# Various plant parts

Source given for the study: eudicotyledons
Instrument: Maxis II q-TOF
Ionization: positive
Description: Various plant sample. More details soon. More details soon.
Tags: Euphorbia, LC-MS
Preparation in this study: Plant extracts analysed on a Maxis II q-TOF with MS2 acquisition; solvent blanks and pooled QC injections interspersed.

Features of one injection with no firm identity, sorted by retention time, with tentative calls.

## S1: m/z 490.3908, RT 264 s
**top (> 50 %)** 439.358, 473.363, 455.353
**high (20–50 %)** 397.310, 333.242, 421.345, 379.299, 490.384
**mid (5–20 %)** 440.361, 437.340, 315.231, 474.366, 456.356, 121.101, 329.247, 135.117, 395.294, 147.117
Tentative composition C30H52NO4+.
Annotated peaks: 329.247 C22H33O2+ | 333.242 C21H33O3+ | 379.299 C27H39O+ | 395.294 C27H39O2+ (loss of C3H13NO2) | 397.310 C27H41O2+ (loss of C3H11NO2) | 437.340 C30H45O2+ (loss of 2 H2O + NH3) | 455.353 C30H47O3+ (loss of H2O + NH3) | 473.363 C30H49O4+ (loss of NH3)

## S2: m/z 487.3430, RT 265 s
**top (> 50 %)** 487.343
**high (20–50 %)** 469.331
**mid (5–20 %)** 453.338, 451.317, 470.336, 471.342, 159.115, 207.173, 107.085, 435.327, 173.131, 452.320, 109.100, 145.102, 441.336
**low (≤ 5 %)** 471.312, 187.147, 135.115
Composition C30H47O5+; not identified further. A better scan would help confirm this.

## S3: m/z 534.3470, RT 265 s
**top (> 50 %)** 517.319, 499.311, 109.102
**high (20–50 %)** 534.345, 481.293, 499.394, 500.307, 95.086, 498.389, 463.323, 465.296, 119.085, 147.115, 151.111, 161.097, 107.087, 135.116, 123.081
Tentative composition C30H48NO7+. A better scan would help confirm this.

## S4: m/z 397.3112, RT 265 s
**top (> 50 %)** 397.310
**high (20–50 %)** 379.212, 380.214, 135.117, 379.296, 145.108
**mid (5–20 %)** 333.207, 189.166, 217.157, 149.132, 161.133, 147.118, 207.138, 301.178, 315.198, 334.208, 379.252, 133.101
Tentative composition C27H41O2+.

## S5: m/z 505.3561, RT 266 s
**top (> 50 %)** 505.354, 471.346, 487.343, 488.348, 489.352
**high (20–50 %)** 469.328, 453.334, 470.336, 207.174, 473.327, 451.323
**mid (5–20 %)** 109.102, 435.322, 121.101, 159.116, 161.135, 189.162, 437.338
Tentative composition C30H49O6+. A better scan would help confirm this.

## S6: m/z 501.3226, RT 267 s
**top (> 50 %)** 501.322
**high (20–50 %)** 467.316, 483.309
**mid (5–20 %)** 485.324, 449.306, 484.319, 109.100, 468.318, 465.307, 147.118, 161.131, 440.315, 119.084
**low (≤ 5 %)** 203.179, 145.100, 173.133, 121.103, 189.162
Tentative composition C30H45O6+. A better scan would help confirm this.

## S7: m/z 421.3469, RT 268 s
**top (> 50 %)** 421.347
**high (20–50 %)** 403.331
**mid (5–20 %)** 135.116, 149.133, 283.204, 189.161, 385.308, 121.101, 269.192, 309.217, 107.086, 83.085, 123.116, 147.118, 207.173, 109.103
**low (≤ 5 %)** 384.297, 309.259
Tentative composition C30H45O+. May be an in-source fragment.

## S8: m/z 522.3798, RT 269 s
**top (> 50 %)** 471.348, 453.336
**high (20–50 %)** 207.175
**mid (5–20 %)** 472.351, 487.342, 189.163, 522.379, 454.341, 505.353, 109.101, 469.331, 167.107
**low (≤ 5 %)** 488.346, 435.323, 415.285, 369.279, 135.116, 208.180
Likely formula C30H48O6 ([M+NH4]+, ion C30H52NO6+).

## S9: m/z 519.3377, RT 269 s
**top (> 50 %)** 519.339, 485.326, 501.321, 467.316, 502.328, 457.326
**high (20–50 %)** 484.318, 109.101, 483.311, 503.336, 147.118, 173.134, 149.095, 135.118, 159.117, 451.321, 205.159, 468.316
Low-mass fragments fit 109.101 C8H13+. No confident formula. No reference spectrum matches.

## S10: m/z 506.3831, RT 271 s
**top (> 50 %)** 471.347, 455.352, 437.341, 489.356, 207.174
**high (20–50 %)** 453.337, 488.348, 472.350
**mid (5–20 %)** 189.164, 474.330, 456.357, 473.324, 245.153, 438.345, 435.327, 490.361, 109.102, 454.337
Tentative composition C30H52NO5+.

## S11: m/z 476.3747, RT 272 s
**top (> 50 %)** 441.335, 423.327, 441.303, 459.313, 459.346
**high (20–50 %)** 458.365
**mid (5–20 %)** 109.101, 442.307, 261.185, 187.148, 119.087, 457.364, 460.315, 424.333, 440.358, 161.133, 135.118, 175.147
Losses from the precursor: H2O to 458.365. Low-mass fragments fit 119.087 C9H11+, 109.101 C8H13+. No confident formula. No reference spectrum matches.

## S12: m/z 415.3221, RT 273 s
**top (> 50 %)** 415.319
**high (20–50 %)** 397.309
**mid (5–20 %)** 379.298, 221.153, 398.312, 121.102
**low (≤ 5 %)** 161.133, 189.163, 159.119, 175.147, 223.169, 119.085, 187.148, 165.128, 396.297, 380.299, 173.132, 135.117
Composition C27H43O3+; not identified further. A better scan would help confirm this.

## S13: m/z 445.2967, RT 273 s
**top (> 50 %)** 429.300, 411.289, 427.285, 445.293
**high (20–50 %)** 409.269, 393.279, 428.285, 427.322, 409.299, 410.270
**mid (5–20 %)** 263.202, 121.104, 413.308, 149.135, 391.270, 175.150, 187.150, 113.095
No confident formula. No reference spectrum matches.

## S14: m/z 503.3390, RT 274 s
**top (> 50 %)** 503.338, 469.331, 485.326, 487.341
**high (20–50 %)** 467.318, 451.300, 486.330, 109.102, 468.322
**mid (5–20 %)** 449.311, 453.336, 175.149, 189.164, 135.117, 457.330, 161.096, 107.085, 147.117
Tentative composition C30H47O6+.
Annotated peaks: 107.085 C8H11+ | 109.102 C8H13+ | 161.096 C11H13O+ | 189.164 C14H21+ | 467.318 C30H43O4+ (loss of 2 H2O) | 468.322 C30H44O4+• | 485.326 C30H45O5+ (loss of H2O) | 503.338 C30H47O6+ (precursor)

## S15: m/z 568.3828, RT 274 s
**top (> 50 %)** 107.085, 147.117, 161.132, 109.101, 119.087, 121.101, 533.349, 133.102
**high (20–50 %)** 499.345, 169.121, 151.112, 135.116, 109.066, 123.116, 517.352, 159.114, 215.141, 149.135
Losses from the precursor: H2O + NH3 to 533.349. Low-mass fragments fit 119.087 C9H11+, 107.085 C8H11+. No confident formula. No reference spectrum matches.

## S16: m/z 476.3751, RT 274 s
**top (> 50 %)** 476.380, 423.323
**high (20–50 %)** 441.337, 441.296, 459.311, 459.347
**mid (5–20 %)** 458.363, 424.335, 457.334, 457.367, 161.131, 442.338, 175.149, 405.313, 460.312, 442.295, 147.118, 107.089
Losses from the precursor: NH3 to 459.347, H2O to 458.363, H2O + NH3 to 441.337. No confident formula. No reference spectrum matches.

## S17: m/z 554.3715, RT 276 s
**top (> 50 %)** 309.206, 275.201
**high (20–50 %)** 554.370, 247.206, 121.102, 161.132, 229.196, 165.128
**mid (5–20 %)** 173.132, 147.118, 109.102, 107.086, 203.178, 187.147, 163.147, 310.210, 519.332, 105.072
Tentative composition C30H52NO8+.
Annotated peaks: 107.086 C8H11+ | 109.102 C8H13+ | 165.128 C11H17O+ | 173.132 C13H17+ | 229.196 C17H25+ | 247.206 C17H27O+ | 275.201 C18H27O2+ | 309.206 C18H29O4+ | 519.332 C30H47O7+ (loss of H2O + NH3) | 554.370 C30H52NO8+ (precursor)

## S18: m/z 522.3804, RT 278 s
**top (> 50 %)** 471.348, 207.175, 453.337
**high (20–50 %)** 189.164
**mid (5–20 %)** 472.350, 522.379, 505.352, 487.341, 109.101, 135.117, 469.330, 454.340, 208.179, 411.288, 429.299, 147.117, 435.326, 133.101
Composition C30H52NO6+; not identified further.

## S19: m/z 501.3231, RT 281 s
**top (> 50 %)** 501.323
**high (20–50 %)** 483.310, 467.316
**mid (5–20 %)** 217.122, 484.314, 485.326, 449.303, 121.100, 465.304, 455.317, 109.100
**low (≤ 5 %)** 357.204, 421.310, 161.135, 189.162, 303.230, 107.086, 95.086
Composition C30H45O6+; not identified further.

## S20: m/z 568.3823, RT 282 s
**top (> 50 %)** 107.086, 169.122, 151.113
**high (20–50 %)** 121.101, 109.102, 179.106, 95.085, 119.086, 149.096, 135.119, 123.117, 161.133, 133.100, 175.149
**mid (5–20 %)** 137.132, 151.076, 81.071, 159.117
Low-mass fragments fit 151.113 C10H15O+, 119.086 C9H11+, 109.102 C8H13+, 107.086 C8H11+. No confident formula. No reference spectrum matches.

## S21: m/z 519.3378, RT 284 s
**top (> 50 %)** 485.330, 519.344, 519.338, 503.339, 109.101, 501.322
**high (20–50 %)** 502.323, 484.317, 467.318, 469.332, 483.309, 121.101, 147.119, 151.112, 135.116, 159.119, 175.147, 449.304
Low-mass fragments fit 109.101 C8H13+. No confident formula. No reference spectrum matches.

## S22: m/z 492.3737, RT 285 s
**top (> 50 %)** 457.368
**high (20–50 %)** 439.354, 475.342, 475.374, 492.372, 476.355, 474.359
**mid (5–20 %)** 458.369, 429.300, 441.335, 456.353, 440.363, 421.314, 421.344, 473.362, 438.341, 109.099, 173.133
Losses from the precursor: 2 H2O to 456.353. Low-mass fragments fit 173.133 C13H17+. No confident formula. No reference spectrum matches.

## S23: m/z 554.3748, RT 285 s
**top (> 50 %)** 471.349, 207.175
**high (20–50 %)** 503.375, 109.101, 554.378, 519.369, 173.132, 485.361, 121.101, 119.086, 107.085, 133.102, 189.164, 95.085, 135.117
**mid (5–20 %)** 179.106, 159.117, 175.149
Low-mass fragments fit 119.086 C9H11+, 109.101 C8H13+. Tentative formulas, best first: C32H54NNaO3P+ (score 0.08, explains 100%). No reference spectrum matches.

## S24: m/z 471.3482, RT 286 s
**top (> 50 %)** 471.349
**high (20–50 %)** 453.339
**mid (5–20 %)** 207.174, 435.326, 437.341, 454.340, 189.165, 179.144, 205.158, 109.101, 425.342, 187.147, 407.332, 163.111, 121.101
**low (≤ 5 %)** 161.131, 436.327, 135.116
Likely formula C30H46O4 ([M+H]+, ion C30H47O4+).
Annotated peaks: 109.101 C8H13+ | 179.144 C12H19O+ | 189.165 C14H21+ | 407.332 C29H43O+ (loss of CH2O2 + H2O) | 425.342 C29H45O2+ (loss of CH2O2) | 435.326 C30H43O2+ (loss of 2 H2O) | 453.339 C30H45O3+ (loss of H2O) | 471.349 C30H47O4+ (precursor)

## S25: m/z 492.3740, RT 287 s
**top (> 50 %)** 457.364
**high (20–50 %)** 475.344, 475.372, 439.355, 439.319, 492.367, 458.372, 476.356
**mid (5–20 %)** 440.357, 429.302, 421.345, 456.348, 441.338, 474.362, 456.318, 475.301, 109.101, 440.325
Losses from the precursor: H2O to 474.362. Low-mass fragments fit 109.101 C8H13+. No confident formula. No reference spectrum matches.
